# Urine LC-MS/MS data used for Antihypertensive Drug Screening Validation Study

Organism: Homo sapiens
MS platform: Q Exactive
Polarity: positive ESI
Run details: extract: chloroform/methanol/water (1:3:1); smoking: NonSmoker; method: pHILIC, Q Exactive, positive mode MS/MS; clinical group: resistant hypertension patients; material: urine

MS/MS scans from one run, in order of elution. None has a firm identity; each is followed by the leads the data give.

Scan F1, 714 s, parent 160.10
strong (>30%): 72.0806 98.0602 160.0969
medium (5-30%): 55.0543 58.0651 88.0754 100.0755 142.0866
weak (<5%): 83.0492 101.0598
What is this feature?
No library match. No formula scored well.

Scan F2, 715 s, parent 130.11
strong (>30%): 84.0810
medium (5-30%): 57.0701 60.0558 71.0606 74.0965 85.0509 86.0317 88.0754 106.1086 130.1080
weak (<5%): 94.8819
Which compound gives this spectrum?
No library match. No formula scored well. Low-mass fragments fit 88.0754 C4H10NO+, 84.0810 C5H10N+, 74.0965 C4H12N+, 71.0606 C3H7N2+, 57.0701 C4H9+.

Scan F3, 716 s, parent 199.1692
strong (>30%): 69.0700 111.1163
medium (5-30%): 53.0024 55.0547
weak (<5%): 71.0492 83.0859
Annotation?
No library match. No formula scored well. Low-mass fragments fit 69.0700 C5H9+, 55.0547 C4H7+.

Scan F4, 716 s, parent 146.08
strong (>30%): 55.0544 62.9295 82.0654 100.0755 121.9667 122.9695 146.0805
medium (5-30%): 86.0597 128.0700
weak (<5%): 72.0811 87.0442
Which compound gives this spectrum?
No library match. No formula scored well. Low-mass fragments fit 100.0755 C5H10NO+, 86.0597 C4H8NO+, 82.0654 C5H8N+, 55.0544 C4H7+.

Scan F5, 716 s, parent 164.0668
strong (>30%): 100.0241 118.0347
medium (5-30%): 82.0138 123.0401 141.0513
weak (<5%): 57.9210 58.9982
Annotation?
Probably not a sample metabolite as such: magnesium adduct ion, MgC6H10N3O+. (p = 0.56)

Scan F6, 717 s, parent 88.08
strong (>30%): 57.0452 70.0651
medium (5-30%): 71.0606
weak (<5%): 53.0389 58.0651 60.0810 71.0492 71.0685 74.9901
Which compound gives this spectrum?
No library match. No formula scored well.

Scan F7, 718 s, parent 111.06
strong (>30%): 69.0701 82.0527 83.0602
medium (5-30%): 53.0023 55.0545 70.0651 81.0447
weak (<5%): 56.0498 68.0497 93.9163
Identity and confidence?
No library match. No formula scored well.

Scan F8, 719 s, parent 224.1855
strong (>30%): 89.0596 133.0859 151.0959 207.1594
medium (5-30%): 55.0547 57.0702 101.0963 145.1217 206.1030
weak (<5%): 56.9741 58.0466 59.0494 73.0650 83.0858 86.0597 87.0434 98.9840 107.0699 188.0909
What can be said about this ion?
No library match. No formula scored well.

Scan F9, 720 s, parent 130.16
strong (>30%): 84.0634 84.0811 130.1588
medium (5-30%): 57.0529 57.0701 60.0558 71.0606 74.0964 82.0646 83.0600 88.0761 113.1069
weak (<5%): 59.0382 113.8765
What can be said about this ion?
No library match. No formula scored well. Low-mass fragments fit 74.0964 C4H12N+, 57.0701 C4H9+.

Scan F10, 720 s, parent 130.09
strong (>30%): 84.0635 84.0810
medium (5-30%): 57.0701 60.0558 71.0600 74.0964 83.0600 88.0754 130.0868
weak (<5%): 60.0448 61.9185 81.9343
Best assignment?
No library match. No formula scored well.

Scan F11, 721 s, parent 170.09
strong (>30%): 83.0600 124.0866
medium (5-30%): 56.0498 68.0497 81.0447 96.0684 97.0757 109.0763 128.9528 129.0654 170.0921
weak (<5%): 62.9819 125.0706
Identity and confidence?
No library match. No formula scored well. Low-mass fragments fit 56.0498 C3H6N+.

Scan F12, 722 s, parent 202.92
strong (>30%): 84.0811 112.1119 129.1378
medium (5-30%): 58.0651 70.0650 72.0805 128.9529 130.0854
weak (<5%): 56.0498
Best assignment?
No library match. No formula scored well.

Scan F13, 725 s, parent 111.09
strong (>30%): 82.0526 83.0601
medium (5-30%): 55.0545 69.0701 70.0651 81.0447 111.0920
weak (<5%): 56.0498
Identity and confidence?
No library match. No formula scored well. Low-mass fragments fit 83.0601 C4H7N2+, 81.0447 C4H5N2+, 70.0651 C4H8N+, 69.0701 C5H9+, 55.0545 C4H7+.

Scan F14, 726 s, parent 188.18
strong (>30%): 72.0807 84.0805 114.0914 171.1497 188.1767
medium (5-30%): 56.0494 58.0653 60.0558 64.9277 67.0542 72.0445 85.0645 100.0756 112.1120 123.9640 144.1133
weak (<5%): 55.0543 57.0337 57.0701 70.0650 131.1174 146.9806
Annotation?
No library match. No formula scored well.

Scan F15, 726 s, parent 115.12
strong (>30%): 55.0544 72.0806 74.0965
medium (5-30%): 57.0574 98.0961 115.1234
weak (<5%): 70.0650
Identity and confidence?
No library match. No formula scored well.

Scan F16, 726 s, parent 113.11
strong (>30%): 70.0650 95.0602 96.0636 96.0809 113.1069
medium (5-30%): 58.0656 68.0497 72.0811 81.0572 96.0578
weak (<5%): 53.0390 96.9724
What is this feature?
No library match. No formula scored well.

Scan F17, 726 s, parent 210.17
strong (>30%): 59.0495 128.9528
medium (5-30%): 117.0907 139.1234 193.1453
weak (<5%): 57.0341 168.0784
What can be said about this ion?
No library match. No formula scored well. Low-mass fragments fit 139.1234 C8H15N2+.

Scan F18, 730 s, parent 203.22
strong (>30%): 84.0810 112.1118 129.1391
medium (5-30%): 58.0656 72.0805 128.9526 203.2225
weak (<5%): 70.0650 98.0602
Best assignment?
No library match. No formula scored well.

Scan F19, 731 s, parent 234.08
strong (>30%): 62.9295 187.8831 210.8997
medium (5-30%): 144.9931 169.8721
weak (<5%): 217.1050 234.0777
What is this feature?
Reads as inorganic or metal-containing ion. (p = 0.80)
